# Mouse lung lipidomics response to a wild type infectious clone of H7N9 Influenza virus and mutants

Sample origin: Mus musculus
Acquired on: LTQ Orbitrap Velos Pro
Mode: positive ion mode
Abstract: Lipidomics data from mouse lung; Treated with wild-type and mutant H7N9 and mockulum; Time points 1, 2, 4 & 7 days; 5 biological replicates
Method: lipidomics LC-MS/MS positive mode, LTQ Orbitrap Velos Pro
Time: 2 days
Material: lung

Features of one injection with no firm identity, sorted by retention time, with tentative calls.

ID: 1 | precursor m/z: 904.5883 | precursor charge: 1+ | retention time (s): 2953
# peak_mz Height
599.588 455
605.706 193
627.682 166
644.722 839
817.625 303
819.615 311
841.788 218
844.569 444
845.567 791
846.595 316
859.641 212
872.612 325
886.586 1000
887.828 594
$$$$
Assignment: Neutral losses: C2H4O2 to 844.569. Best ion formula, uncertain: C47H87NO13P+.

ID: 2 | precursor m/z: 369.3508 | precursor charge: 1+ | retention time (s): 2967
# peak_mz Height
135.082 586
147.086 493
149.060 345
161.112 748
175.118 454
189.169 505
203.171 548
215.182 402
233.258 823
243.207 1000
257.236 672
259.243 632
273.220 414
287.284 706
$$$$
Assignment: Composition C27H45+; not identified further. A better scan would help confirm this. Some main peaks are unassigned, so the spectrum may be mixed.

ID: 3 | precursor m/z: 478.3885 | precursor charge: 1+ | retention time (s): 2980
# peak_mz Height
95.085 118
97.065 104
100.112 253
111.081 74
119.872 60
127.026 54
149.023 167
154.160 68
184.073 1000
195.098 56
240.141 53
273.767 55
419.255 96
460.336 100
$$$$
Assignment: Small ions: 100.112 C6H14N+, 97.065 C6H9O+, 95.085 C7H11+.

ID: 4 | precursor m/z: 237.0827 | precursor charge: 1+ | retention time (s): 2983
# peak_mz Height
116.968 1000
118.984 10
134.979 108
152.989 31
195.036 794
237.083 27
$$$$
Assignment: Reads as calcium adduct ion (CaC8H21O3S+).

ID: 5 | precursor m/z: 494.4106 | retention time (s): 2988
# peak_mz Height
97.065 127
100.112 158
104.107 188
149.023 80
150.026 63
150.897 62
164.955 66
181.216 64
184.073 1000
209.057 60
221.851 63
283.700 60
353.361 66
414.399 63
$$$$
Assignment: Small ions: 104.107 C5H14NO+, 100.112 C6H14N+, 97.065 C6H9O+. Often a marker: 104.107 (choline); isomers are possible.

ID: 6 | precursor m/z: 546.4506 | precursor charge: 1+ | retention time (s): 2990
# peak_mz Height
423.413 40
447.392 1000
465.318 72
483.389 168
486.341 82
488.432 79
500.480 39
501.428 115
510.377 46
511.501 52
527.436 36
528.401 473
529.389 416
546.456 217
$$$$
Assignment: Best ion formula, uncertain: C34H60NO4+. A better scan would help confirm this. Some main peaks are unassigned, so the spectrum may be mixed.

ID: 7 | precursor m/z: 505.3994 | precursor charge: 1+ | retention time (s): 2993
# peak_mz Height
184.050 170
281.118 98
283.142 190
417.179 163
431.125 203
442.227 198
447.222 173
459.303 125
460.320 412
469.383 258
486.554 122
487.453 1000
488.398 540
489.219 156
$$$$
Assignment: Best ion formula, uncertain: C30H53N2O4+. A better scan would help confirm this. Some main peaks are unassigned, so the spectrum may be mixed.

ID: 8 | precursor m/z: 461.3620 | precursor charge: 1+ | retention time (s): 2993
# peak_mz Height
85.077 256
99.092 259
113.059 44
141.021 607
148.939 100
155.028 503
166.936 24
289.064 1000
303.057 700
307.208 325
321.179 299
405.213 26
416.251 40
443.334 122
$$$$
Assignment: Best ion formula, uncertain: C29H49O4+. A better scan would help confirm this. Some main peaks are unassigned, so the spectrum may be mixed.

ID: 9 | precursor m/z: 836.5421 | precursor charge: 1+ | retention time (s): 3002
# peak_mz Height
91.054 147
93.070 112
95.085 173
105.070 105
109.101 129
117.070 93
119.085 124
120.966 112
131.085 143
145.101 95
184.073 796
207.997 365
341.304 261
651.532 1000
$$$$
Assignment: Peaks explained: 341.304 C21H41O3+, 184.073 C5H15NO4P+, 95.085 C7H11+. Composition C46H79NO10P+; not identified further. Likely class: Glycerophospholipids.

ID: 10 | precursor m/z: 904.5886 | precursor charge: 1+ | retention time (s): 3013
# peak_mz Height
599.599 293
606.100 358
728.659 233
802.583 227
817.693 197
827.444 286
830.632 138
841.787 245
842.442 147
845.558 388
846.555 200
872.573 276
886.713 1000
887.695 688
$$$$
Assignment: Best ion formula, uncertain: C47H87NO13P+. Some main peaks are unassigned, so the spectrum may be mixed.

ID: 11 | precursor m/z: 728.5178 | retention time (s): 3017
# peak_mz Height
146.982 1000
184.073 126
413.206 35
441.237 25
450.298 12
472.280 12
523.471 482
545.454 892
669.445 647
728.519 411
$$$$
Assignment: Neutral losses: C3H9N to 669.445. Fragments: 669.445 C35H67NaO8P+, 146.982 C2H5NaO4P+. C38H76NNaO8P+; most likely C38H76NO8P as [M+Na]+. No structure assigned. Likely class: Glycerophospholipids.

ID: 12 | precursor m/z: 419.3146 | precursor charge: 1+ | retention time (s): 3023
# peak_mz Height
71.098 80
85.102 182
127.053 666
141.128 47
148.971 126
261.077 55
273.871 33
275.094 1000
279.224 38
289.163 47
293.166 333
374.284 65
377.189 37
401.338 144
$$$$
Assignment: Best ion formula, uncertain: C26H43O4+. Some main peaks are unassigned, so the spectrum may be mixed.

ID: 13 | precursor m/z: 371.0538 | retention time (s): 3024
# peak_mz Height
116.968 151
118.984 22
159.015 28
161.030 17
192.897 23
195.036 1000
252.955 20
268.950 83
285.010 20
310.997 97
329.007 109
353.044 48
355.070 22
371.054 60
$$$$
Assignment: Likely metal adduct ion.

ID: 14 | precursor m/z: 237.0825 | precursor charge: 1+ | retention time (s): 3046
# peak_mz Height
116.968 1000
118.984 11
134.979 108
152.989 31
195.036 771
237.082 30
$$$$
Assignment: Reads as calcium adduct ion (CaC8H21O3S+).

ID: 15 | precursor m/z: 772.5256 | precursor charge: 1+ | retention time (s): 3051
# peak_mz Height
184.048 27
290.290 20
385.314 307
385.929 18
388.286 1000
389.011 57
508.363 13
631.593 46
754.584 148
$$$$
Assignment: Composition C45H75NO7P+; not identified further. Likely class: Glycerophospholipids. A better scan would help confirm this.
